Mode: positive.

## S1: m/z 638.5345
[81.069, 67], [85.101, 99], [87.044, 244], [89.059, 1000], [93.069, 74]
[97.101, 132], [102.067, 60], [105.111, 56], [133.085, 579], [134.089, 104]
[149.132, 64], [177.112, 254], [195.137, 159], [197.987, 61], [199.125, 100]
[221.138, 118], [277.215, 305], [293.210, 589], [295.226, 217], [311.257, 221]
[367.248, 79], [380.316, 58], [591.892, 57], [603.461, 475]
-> Best ion formula, uncertain: C38H72NO6+. The spectrum may be mixed. Eluted at 3.7 min. Energy setting: 35.
Fragment ions: 81.069 C6H9+; 85.101 C6H13+; 87.044 C4H7O2+; 93.069 C7H9+; 97.101 C7H13+; 149.132 C11H17+; 195.137 C12H19O2+; 277.215 C18H29O2+; 293.210 C18H29O3+; 295.226 C18H31O3+; 311.257 C19H35O3+; 367.248 C21H35O5+; 380.316 C23H42NO3+

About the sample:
Mass spectrometer: Obitrap ID-X Tribrid
Method: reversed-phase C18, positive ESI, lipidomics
Run type: pooled QC
Run details: material: Bone
Data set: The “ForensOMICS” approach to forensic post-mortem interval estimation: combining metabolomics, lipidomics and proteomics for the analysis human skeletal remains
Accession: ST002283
